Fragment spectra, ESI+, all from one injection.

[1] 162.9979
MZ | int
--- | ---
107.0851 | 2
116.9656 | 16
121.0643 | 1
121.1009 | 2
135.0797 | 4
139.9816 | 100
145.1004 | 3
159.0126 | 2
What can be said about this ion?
Likely inorganic or metal-containing ion. It comes off at 3.3 min.

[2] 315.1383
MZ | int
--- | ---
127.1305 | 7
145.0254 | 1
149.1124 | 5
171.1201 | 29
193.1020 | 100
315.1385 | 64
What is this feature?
Formula candidates: C17H24NaO2S+ (score 0.09, explains 77%). It comes off at 3.4 min.

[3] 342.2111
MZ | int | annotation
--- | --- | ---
63.0327 | 2 | 
65.9758 | 3 | 
87.0437 | 12 | C4H7O2+
89.0592 | 52 | C4H9O2+
103.0384 | 100 | C4H7O3+
103.0751 | 6 | C5H11O2+
107.0701 | 5 | C4H11O3+
115.9629 | 3 | 
131.0698 | 35 | C6H11O3+
133.0855 | 56 | C6H13O3+
133.8843 | 3 | 
147.0647 | 23 | C6H11O4+
163.0957 | 20 | C7H15O4+
165.1124 | 12 | C7H17O4+
166.8457 | 3 | 
175.0958 | 31 | C8H15O4+
177.1115 | 35 | C8H17O4+
191.0910 | 11 | 
193.1064 | 3 | 
207.1220 | 7 | C9H19O5+
222.0151 | 3 | 
223.9563 | 3 | 
235.1164 | 5 | 
251.1478 | 24 | C11H23O6+
253.1284 | 5 | 
268.1049 | 3 | 
269.1576 | 26 | C11H25O7+
279.1446 | 11 | 
297.1534 | 53 | C12H25O8+
What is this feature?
Tentatively CCOC(=O)COCCOCCOCCOCCOCCO or a related isomer (C14H28O8, [M+NH4]+). It comes off at 2.7 min.
Structure candidates for C14H28O8 [M+NH4]+, most likely first: CCOC(=O)COCCOCCOCCOCCOCCO: 0.42 | none of these: 0.58

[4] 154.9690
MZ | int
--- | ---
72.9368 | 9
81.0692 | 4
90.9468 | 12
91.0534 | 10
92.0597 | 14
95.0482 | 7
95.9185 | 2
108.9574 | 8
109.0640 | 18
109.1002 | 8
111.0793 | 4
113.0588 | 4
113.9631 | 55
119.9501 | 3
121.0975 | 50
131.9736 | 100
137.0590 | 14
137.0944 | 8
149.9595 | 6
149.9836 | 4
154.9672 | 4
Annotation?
Likely inorganic or metal-containing ion. It comes off at 3.1 min.

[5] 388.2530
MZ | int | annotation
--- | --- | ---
68.9626 | 1 | 
87.0438 | 3 | 
89.0592 | 72 | C4H9O2+ (piece *CCOCCO)
95.9658 | 1 | 
107.0695 | 8 | C4H11O3+ (piece *OCCOCCO)
130.0858 | 2 | 
131.0694 | 3 | 
133.0854 | 100 | C6H13O3+ (piece *CCOCCOCCO)
149.1168 | 2 | 
151.0963 | 4 | 
163.8549 | 1 | 
175.0956 | 1 | 
177.1115 | 29 | C8H17O4+ (piece *CCOCCOCCOCCO)
190.8439 | 1 | 
221.1390 | 1 | 
239.1506 | 3 | 
283.1738 | 3 | 
327.2016 | 5 | 
371.2259 | 12 | C16H35O9+
What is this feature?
[M+NH4]+ of C16H34O9, probably Octaethylene glycol, OCCOCCOCCOCCOCCOCCOCCOCCO. It comes off at 3.2 min.
Structure candidates for C16H34O9 [M+NH4]+, most likely first: Octaethylene glycol, OCCOCCOCCOCCOCCOCCOCCOCCO: 0.89 | none of these: 0.11

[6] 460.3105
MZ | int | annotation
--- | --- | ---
69.8997 | 1 | 
87.0436 | 4 | 
89.0592 | 68 | C4H9O2+
93.9170 | 1 | 
94.8629 | 1 | 
100.9041 | 1 | 
107.0695 | 7 | C4H11O3+
110.8840 | 1 | 
130.0855 | 2 | 
131.0696 | 3 | 
133.0854 | 100 | C6H13O3+
151.0954 | 3 | 
168.8152 | 1 | 
175.0962 | 2 | 
176.0032 | 1 | 
177.1116 | 28 | C8H17O4+
186.1244 | 1 | 
196.0228 | 1 | 
210.9752 | 1 | 
221.1386 | 3 | 
239.1485 | 4 | C10H23O6+
271.8750 | 1 | 
272.8369 | 1 | 
276.3262 | 1 | 
281.0333 | 2 | 
283.1753 | 2 | 
285.0975 | 1 | 
315.2728 | 1 | 
327.2000 | 2 | 
337.7976 | 1 | 
371.2275 | 3 | 
415.2542 | 7 | 
444.4348 | 1 | 
451.6868 | 1 | 
What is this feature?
[M+NH4]+ of C20H42O10; best candidate, uncertain: PEG-10EO, CCOCCOCCOCCOCCOCCOCCOCCOCCOCCO. It comes off at 3.4 min.
Structure candidates for C20H42O10 [M+NH4]+, most likely first: PEG-10EO, CCOCCOCCOCCOCCOCCOCCOCCOCCOCCO: 0.53 | none of these: 0.47

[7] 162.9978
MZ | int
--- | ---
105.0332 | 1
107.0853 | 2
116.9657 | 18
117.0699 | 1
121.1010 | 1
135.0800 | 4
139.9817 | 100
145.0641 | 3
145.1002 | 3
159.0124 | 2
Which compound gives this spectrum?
Likely inorganic or metal-containing ion. It comes off at 2.5 min.

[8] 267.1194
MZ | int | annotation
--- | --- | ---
63.0926 | 1 | 
71.0666 | 1 | 
71.1013 | 1 | 
95.9000 | 1 | 
109.0647 | 3 | C7H9O+
109.1014 | 1 | C8H13+
112.9781 | 1 | 
113.0597 | 1 | C6H9O2+
117.0547 | 2 | C5H9O3+
121.1007 | 2 | C9H13+
123.0412 | 3 | C5H8NaO2+
123.0800 | 5 | C8H11O+
149.1329 | 1 | 
158.0611 | 1 | 
161.0943 | 1 | 
163.1110 | 2 | C11H15O+
169.0852 | 12 | C9H13O3+
179.1034 | 17 | C9H16NaO2+
189.1281 | 1 | 
191.0679 | 2 | C9H12NaO3+
209.0775 | 26 | C9H14NaO4+
209.1167 | 3 | C12H17O3+
221.1133 | 4 | C11H18NaO3+
223.0950 | 1 | 
225.1276 | 1 | 
231.1008 | 1 | 
249.1083 | 6 | C12H18NaO4+
249.1480 | 3 | 
249.1844 | 1 | 
267.1191 | 100 | C12H20NaO5+ precursor
Which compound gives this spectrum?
Ion formula probably C12H20NaO5+. It comes off at 2.9 min.

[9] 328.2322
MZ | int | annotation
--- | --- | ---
57.9727 | 2 | 
77.0909 | 1 | 
84.9761 | 2 | 
87.0436 | 2 | 
89.0592 | 69 | C4H9O2+
107.0696 | 7 | C4H11O3+
133.0854 | 100 | C6H13O3+
136.1731 | 2 | 
151.0952 | 3 | 
152.0308 | 2 | 
152.8829 | 2 | 
177.1116 | 35 | C8H17O4+
195.1223 | 9 | C8H19O5+
221.1369 | 2 | 
239.1472 | 11 | C10H23O6+
249.1027 | 2 | 
257.8125 | 2 | 
280.1607 | 3 | 
283.1740 | 93 | C12H27O7+
284.7234 | 2 | 
321.3379 | 2 | 
Best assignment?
[M+NH4]+ of C14H30O7; best candidate, uncertain: CCOCCOCCOCCOCCOCCOCCO. Class: Organooxygen compounds. It comes off at 2.6 min.
Structure candidates for C14H30O7 [M+NH4]+, most likely first: CCOCCOCCOCCOCCOCCOCCO: 0.63 | none of these: 0.37

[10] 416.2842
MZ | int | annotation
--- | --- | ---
50.9653 | 1 | 
70.9080 | 1 | 
83.0533 | 1 | 
87.0435 | 3 | 
89.0592 | 65 | C4H9O2+
107.0699 | 6 | C4H11O3+
108.1333 | 1 | 
121.0579 | 1 | 
131.0692 | 3 | 
133.0855 | 100 | C6H13O3+
149.1158 | 2 | 
150.8049 | 1 | 
151.0954 | 3 | 
151.8233 | 1 | 
162.1042 | 1 | 
163.1471 | 1 | 
175.0962 | 1 | 
177.1115 | 31 | C8H17O4+
195.1211 | 3 | 
198.9065 | 2 | 
221.1370 | 5 | C10H21O5+
239.1472 | 3 | 
283.1740 | 6 | C12H27O7+
288.1867 | 2 | 
322.1035 | 1 | 
327.1981 | 4 | 
371.2260 | 25 | C16H35O9+
Annotation?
C18H42NO9+; most likely C18H38O9 as [M+NH4]+. No structure assigned. It comes off at 3.1 min.
Structure candidates for C18H38O9 [M+NH4]+, most likely first: 3,6,9,12,15,18,21,24-octaoxahexacosan-1-ol, CCOCCOCCOCCOCCOCCOCCOCCOCCO: 0.41 | none of these: 0.59

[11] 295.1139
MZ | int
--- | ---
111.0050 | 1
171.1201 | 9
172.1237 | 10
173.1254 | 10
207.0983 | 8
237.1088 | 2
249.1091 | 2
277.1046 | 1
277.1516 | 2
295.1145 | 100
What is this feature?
The ion is C13H20NaO6+. This ion alone may not settle the call. It comes off at 3.4 min.

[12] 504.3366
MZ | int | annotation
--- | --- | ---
70.9841 | 1 | 
87.0436 | 4 | C4H7O2+
89.0592 | 85 | C4H9O2+
107.0699 | 6 | C4H11O3+
117.9728 | 1 | 
131.0701 | 3 | 
133.0854 | 100 | C6H13O3+
149.1163 | 1 | 
151.0962 | 3 | 
159.8523 | 1 | 
177.1115 | 28 | C8H17O4+
221.1391 | 3 | 
239.1501 | 3 | 
248.2524 | 2 | 
277.0821 | 1 | 
298.6951 | 2 | 
335.6510 | 1 | 
374.2147 | 1 | 
459.2828 | 4 | 
Best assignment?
[M+NH4]+ of C22H46O11; best candidate, uncertain: CCOCCOCCOCCOCCOCCOCCOCCOCCOCCOCCO. Class: Organooxygen compounds. It comes off at 3.6 min.
Structure candidates for C22H46O11 [M+NH4]+, most likely first: CCOCCOCCOCCOCCOCCOCCOCCOCCOCCOCCO: 0.64 | OCCOCCOCCOCCOCCCCOCCOCCOCCOCCOCCO: 0.03 | none of these: 0.33

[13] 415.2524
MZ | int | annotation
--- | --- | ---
87.0435 | 5 | C4H7O2+
89.0592 | 100 | C4H9O2+
107.0696 | 8 | C4H11O3+
130.0856 | 2 | 
131.0693 | 2 | 
133.0854 | 77 | C6H13O3+
149.1169 | 2 | 
151.0954 | 2 | 
177.1116 | 11 | C8H17O4+
399.1241 | 1 | 
Best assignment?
[M+H]+ of C18H38O10; best candidate, uncertain: Nonaethylene glycol, OCCOCCOCCOCCOCCOCCOCCOCCOCCO. It comes off at 3.4 min.
Structure candidates for C18H38O10 [M+H]+, most likely first: Nonaethylene glycol, OCCOCCOCCOCCOCCOCCOCCOCCOCCO: 0.59 | none of these: 0.41

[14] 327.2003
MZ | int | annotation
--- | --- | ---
54.0502 | 1 | 
63.9742 | 1 | 
81.8952 | 1 | 
87.0436 | 4 | 
89.0592 | 100 | C4H9O2+
92.0748 | 1 | 
98.9837 | 1 | 
107.0696 | 7 | C4H11O3+
130.0860 | 2 | 
133.0854 | 85 | C6H13O3+
151.0959 | 3 | 
170.8970 | 1 | 
177.1115 | 16 | C8H17O4+
181.0831 | 2 | 
194.1233 | 1 | 
195.1227 | 3 | 
197.0791 | 2 | 
233.0370 | 2 | 
239.1477 | 2 | 
252.7758 | 1 | 
283.1759 | 3 | 
284.9136 | 1 | 
What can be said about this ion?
[M+H]+ of C14H30O8; probably heptaethylene glycol, OCCOCCOCCOCCOCCOCCOCCO or a near isomer. It comes off at 2.8 min.
Structure candidates for C14H30O8 [M+H]+, most likely first: heptaethylene glycol, OCCOCCOCCOCCOCCOCCOCCO: 0.42 | none of these: 0.58

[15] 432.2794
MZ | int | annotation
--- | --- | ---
87.0436 | 4 | 
89.0592 | 77 | C4H9O2+ (piece *CCOCCO)
107.0697 | 7 | C4H11O3+ (piece *OCCOCCO)
131.0703 | 3 | 
133.0854 | 100 | C6H13O3+ (piece *CCOCCOCCO)
135.1004 | 1 | 
151.0964 | 2 | 
175.0962 | 2 | 
177.1116 | 23 | C8H17O4+ (piece *CCOCCOCCOCCO)
221.1387 | 2 | 
239.1485 | 2 | 
283.1770 | 2 | 
327.2031 | 2 | 
371.2303 | 2 | 
415.2528 | 5 | C18H39O10+
Which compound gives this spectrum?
[M+NH4]+ of C18H38O10, probably Nonaethylene glycol, OCCOCCOCCOCCOCCOCCOCCOCCOCCO. Class: Organooxygen compounds. It comes off at 3.4 min.
Structure candidates for C18H38O10 [M+NH4]+, most likely first: Nonaethylene glycol, OCCOCCOCCOCCOCCOCCOCCOCCOCCO: 0.88 | none of these: 0.12

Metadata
Mass spectrometer: LTQ Orbitrap Elite
Material: sea spray aerosol on filter
Run type: standard
Dataset: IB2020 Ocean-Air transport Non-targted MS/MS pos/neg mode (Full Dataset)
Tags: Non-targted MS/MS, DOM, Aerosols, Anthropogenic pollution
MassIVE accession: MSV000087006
